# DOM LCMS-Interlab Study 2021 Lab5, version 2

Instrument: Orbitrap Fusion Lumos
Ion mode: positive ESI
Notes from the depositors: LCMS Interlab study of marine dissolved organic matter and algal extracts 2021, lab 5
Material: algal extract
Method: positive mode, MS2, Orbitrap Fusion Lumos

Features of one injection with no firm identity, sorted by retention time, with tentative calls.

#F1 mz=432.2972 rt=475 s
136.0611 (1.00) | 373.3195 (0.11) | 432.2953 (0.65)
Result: Likely formula C23H37N5O3 ([M+H]+, ion C23H38N5O3+).
Ranked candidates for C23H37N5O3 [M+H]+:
O=C(O)CCCCCCCCCCCCCCCCC(=O)Nc1ncnc2nc[nH]c12 (in silico), p=0.14
10-(6-aminopurin-9-yl)-8-oxooctadecanoic acid, CCCCCCCCC(CC(=O)CCCCCCC(=O)O)n1cnc2c(N)ncnc21, p=0.11
9-(6-aminopurin-9-yl)-8-oxooctadecanoic acid, CCCCCCCCCC(C(=O)CCCCCCC(=O)O)n1cnc2c(N)ncnc21, p=0.07
something else, p=0.68
Peaks:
136.0611 C5H6N5+
432.2953 C23H38N5O3+ precursor

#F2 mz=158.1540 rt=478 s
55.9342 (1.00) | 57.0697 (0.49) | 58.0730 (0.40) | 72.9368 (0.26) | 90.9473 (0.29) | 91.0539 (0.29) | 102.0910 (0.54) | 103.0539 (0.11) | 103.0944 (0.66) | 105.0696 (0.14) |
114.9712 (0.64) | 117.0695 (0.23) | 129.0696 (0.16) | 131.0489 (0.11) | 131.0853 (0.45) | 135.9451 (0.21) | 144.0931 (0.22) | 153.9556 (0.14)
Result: Tentative composition C9H20NO+. Much of the strong signal is not assigned to this ion.

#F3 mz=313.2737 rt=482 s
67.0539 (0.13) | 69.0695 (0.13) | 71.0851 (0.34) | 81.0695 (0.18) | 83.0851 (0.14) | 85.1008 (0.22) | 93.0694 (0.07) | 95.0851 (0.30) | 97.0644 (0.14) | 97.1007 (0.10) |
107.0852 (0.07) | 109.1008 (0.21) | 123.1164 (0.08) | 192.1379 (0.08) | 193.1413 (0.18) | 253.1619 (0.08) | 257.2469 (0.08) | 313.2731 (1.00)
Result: Tentatively the lipid MG 16:0 (C19H38O4, [M+H-H2O]+).
Peaks:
67.0539 C5H7+
69.0695 C5H9+
71.0851 C5H11+
81.0695 C6H9+
83.0851 C6H11+
85.1008 C6H13+
93.0694 C7H9+
95.0851 C7H11+
97.0644 C6H9O+
97.1007 C7H13+
107.0852 C8H11+
109.1008 C8H13+
123.1164 C9H15+
257.2469 C16H33O2+
313.2731 C19H37O3+ precursor

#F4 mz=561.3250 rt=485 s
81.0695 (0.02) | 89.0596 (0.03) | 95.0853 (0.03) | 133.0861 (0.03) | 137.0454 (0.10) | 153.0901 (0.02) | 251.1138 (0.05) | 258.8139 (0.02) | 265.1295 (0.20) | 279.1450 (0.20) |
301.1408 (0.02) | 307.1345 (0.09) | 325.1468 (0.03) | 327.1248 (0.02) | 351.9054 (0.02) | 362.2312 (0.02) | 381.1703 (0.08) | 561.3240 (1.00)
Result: Low-mass fragments fit 137.0454 C5H5N4O+, 133.0861 C6H13O3+, 95.0853 C7H11+, 89.0596 C4H9O2+, 81.0695 C6H9+.

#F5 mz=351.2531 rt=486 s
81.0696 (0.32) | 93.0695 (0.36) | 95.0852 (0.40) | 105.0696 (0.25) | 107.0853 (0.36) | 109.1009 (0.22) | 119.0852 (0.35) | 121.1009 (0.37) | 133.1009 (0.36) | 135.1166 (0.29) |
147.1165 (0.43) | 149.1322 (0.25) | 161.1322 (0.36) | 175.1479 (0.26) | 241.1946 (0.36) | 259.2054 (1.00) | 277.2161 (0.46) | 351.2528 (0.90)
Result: Tentatively the lipid MG 18:3;O (C21H36O5, [M+H-H2O]+).
Peaks:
81.0696 C6H9+
93.0695 C7H9+
95.0852 C7H11+
105.0696 C8H9+
107.0853 C8H11+
109.1009 C8H13+
119.0852 C9H11+
121.1009 C9H13+
133.1009 C10H13+
135.1166 C10H15+
147.1165 C11H15+
149.1322 C11H17+
161.1322 C12H17+
175.1479 C13H19+
241.1946 C18H25+
259.2054 C18H27O+
277.2161 C18H29O2+
351.2528 C21H35O4+ precursor

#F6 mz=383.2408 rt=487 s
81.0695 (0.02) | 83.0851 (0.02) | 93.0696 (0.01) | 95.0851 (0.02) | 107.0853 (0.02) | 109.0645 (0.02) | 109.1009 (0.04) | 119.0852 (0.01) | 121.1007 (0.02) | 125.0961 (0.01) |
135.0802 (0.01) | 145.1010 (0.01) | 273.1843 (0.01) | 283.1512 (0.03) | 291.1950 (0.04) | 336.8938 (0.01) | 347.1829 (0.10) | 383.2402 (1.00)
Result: Low-mass fragments fit 145.1010 C11H13+, 135.0802 C9H11O+, 125.0961 C8H13O+, 121.1007 C9H13+, 119.0852 C9H11+, 109.1009 C8H13+, 109.0645 C7H9O+, 107.0853 C8H11+, 95.0851 C7H11+, 93.0696 C7H9+, 83.0851 C6H11+, 81.0695 C6H9+.

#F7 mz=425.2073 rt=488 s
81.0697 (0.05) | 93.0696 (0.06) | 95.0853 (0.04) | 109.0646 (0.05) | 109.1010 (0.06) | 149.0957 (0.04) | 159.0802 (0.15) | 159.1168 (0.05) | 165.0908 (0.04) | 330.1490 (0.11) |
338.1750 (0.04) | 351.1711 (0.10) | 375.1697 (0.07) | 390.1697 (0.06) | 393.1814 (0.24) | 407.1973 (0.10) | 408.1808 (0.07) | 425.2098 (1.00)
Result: Neutral losses: NH3 to 408.1808, H2O + NH3 to 390.1697. Low-mass fragments fit 165.0908 C10H13O2+, 159.1168 C12H15+, 149.0957 C10H13O+, 109.1010 C8H13+, 109.0646 C7H9O+, 95.0853 C7H11+, 93.0696 C7H9+, 81.0697 C6H9+.

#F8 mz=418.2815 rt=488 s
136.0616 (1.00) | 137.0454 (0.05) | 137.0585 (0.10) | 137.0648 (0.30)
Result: Likely formula C22H35N5O3 ([M+H]+, ion C22H36N5O3+).
Peaks:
136.0616 C5H6N5+
137.0454 C5H5N4O+
137.0585 C8H9O2+

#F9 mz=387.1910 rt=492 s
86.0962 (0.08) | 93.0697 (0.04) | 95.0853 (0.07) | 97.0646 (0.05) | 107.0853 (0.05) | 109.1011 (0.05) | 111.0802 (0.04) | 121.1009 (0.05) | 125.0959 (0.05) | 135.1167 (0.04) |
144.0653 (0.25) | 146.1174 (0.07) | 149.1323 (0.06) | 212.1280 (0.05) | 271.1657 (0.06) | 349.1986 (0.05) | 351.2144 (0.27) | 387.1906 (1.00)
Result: Neutral losses: HCl to 351.2144. Low-mass fragments fit 149.1323 C11H17+, 146.1174 C7H16NO2+, 144.0653 C6H10NO3+, 135.1167 C10H15+, 125.0959 C8H13O+, 121.1009 C9H13+, 111.0802 C7H11O+, 109.1011 C8H13+, 107.0853 C8H11+, 97.0646 C6H9O+, 95.0853 C7H11+, 93.0697 C7H9+, 86.0962 C5H12N+.

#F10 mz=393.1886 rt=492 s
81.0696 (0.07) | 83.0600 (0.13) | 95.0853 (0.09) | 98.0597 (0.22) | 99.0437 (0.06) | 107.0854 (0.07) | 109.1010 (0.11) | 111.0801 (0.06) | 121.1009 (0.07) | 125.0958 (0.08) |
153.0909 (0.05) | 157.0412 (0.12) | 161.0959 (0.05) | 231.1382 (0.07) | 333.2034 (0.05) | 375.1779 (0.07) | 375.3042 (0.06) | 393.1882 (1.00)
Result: Likely formula C19H30O7 ([M+Na]+, ion C19H30NaO7+). This ion alone may not settle the call.
Peaks:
81.0696 C6H9+
95.0853 C7H11+
99.0437 C5H7O2+
107.0854 C8H11+
109.1010 C8H13+
111.0801 C7H11O+
121.1009 C9H13+
125.0958 C8H13O+
153.0909 C9H13O2+
161.0959 C11H13O+
231.1382 C15H19O2+
375.1779 C19H28NaO6+
393.1882 C19H30NaO7+ precursor

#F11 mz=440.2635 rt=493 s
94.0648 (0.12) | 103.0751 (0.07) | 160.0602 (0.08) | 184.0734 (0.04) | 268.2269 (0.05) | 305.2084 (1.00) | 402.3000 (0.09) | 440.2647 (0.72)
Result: Likely formula C22H35N5O3 ([M+Na]+, ion C22H35N5NaO3+). Likely class: Imidazopyrimidines. This ion alone may not settle the call.
Peaks:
94.0648 C6H8N+
103.0751 C5H11O2+
184.0734 C10H11NNaO+
268.2269 C16H30NO2+
305.2084 C17H30NaO3+
440.2647 C22H35N5NaO3+ precursor

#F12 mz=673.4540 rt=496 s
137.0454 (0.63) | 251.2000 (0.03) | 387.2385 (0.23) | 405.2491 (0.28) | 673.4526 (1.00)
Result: Low-mass fragments fit 137.0454 C5H5N4O+. Formula candidates: C37H61N4O7+ (100% of fragment height).

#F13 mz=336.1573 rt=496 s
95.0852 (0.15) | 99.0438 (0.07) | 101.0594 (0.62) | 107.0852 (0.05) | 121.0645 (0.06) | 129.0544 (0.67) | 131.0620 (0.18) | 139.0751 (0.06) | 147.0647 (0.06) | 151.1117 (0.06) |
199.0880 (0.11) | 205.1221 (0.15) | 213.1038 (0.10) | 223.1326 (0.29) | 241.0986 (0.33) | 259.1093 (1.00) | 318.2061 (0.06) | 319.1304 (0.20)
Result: Likely formula C15H23ClO5 ([M+NH4]+, ion C15H27ClNO5+).
Peaks:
95.0852 C7H11+
99.0438 C5H7O2+
101.0594 C5H9O2+
107.0852 C8H11+
121.0645 C8H9O+
129.0544 C6H9O3+
131.0620 C7H12Cl+
139.0751 C8H11O2+
147.0647 C6H11O4+
151.1117 C10H15O+
199.0880 C11H16ClO+
205.1221 C13H17O2+
213.1038 C12H18ClO+
223.1326 C13H19O3+
241.0986 C13H18ClO2+
259.1093 C13H20ClO3+
319.1304 C15H24ClO5+

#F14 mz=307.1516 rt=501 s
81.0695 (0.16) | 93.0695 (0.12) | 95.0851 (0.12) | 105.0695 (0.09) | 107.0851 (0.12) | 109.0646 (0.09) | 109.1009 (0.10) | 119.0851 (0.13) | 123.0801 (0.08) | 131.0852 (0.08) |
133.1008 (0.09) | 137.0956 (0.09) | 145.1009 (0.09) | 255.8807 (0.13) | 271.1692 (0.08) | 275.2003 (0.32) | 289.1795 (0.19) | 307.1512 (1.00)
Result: The ion is C15H24NaO5+. This ion alone may not settle the call.
Peaks:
81.0695 C6H9+
93.0695 C7H9+
95.0851 C7H11+
105.0695 C8H9+
107.0851 C8H11+
109.0646 C7H9O+
109.1009 C8H13+
119.0851 C9H11+
123.0801 C8H11O+
131.0852 C10H11+
133.1008 C10H13+
137.0956 C9H13O+
145.1009 C11H13+
307.1512 C15H24NaO5+ precursor

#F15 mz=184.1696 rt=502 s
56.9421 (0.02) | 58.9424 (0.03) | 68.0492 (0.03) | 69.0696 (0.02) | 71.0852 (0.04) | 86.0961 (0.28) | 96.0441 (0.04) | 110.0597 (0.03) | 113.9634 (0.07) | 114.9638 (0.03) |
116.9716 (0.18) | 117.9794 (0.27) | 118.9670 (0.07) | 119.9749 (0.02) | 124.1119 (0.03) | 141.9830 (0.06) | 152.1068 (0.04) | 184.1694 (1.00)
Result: Likely formula C11H21NO ([M+H]+, ion C11H22NO+).

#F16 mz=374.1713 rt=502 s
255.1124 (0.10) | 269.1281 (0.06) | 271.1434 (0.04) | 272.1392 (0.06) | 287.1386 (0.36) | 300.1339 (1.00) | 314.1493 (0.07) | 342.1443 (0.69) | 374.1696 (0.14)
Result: Likely formula C19H23N3O5 ([M+H]+, ion C19H24N3O5+).
Peaks:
255.1124 C15H15N2O2+
269.1281 C16H17N2O2+
271.1434 C16H19N2O2+
272.1392 C15H18N3O2+
287.1386 C16H19N2O3+
300.1339 C16H18N3O3+
314.1493 C17H20N3O3+
342.1443 C18H20N3O4+
374.1696 C19H24N3O5+ precursor

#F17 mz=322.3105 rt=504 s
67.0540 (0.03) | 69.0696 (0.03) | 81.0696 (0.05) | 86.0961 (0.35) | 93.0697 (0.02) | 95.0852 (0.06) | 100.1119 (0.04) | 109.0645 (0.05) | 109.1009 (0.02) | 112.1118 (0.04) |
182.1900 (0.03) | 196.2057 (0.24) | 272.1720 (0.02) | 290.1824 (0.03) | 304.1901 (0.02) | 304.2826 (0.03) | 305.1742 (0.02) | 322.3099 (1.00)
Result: Tentative composition C21H40NO+.
Peaks:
67.0540 C5H7+
69.0696 C5H9+
81.0696 C6H9+
86.0961 C5H12N+
93.0697 C7H9+
95.0852 C7H11+
100.1119 C6H14N+
109.0645 C7H9O+
109.1009 C8H13+
112.1118 C7H14N+
182.1900 C12H24N+
196.2057 C13H26N+
322.3099 C21H40NO+ precursor

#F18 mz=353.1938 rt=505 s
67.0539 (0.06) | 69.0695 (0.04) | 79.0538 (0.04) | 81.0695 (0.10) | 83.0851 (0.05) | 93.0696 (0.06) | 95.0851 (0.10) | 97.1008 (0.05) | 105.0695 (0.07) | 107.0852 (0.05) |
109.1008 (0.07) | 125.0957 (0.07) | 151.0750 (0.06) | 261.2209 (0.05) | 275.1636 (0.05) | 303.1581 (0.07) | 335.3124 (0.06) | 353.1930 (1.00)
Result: Low-mass fragments fit 151.0750 C9H11O2+, 125.0957 C8H13O+, 109.1008 C8H13+, 107.0852 C8H11+, 105.0695 C8H9+, 97.1008 C7H13+, 95.0851 C7H11+, 93.0696 C7H9+, 83.0851 C6H11+, 81.0695 C6H9+, 79.0538 C6H7+, 69.0695 C5H9+, 67.0539 C5H7+. Formula candidates: C17H30NaO6+ (81% of fragment height).

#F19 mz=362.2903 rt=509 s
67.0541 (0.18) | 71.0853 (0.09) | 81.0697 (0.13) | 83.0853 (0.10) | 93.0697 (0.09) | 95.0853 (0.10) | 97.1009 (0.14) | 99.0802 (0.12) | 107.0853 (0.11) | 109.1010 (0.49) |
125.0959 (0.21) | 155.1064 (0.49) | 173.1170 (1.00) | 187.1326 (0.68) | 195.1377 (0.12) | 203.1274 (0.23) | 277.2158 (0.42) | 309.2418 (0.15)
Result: Likely formula C19H36O5 ([M+NH4]+, ion C19H40NO5+). Likely class: Fatty Acyls.
Peaks:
67.0541 C5H7+
71.0853 C5H11+
81.0697 C6H9+
83.0853 C6H11+
93.0697 C7H9+
95.0853 C7H11+
97.1009 C7H13+
99.0802 C6H11O+
107.0853 C8H11+
109.1010 C8H13+
125.0959 C8H13O+
155.1064 C9H15O2+
173.1170 C9H17O3+
187.1326 C10H19O3+
195.1377 C12H19O2+
203.1274 C10H19O4+
277.2158 C18H29O2+
309.2418 C19H33O3+

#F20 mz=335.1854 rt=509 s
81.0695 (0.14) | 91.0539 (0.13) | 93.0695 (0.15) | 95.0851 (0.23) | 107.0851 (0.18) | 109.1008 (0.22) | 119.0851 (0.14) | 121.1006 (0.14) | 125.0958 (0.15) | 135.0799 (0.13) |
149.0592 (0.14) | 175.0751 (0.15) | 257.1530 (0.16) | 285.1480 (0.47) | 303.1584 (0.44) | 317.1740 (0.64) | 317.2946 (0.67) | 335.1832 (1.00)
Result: The ion is C19H27O5+.
Peaks:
81.0695 C6H9+
91.0539 C7H7+
93.0695 C7H9+
95.0851 C7H11+
107.0851 C8H11+
109.1008 C8H13+
119.0851 C9H11+
121.1006 C9H13+
125.0958 C8H13O+
135.0799 C9H11O+
149.0592 C9H9O2+
175.0751 C11H11O2+
257.1530 C17H21O2+
285.1480 C18H21O3+
303.1584 C18H23O4+
317.1740 C19H25O4+
335.1832 C19H27O5+ precursor

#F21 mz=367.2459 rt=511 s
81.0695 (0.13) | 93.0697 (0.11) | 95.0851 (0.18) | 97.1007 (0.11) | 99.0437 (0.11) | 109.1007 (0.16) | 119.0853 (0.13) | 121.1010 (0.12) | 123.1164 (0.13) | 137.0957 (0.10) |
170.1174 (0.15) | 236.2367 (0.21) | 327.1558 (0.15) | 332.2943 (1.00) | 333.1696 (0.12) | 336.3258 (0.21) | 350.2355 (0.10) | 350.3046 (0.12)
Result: The ion is C19H36NaO5+. This ion alone may not settle the call. Much of the strong signal is not assigned to this ion.

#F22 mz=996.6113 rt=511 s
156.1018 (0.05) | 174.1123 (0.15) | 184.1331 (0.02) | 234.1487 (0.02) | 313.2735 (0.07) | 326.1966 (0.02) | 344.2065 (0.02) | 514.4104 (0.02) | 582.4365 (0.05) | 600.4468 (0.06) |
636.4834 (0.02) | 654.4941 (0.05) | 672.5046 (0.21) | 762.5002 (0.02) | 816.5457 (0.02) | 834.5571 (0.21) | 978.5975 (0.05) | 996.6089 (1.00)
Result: Neutral losses: H2O to 978.5975, C6H10O5 to 834.5571, C6H12O6 to 816.5457, C12H20O10 to 672.5046. Low-mass fragments fit 174.1123 C8H16NO3+, 156.1018 C8H14NO2+.

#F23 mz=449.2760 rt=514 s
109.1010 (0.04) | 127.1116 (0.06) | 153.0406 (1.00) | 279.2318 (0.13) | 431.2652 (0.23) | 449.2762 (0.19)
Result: Neutral losses: H2O to 431.2652. Formula candidates: C23H37N4O5+ (100% of fragment height). Top candidate: [M+H]+ of C23H36N4O5. If C23H37N4O5+: fragments: 431.2652 C23H35N4O4+, 279.2318 C18H31O2+, 153.0406 C5H5N4O2+, 127.1116 C8H15O+, 109.1010 C8H13+.

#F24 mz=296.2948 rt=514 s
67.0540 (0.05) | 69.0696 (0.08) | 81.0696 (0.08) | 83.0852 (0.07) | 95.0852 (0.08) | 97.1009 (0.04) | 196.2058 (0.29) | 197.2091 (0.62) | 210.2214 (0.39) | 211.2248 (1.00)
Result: The ion is C19H38NO+. A better scan would help confirm this. Much of the strong signal is not assigned to this ion.

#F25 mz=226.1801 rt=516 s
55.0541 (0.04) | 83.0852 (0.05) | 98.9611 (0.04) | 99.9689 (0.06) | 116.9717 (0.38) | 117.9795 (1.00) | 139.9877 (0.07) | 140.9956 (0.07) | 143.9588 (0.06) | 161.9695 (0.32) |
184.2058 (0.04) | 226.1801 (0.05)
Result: The ion is C13H24NO2+. A better scan would help confirm this. Much of the strong signal is not assigned to this ion.
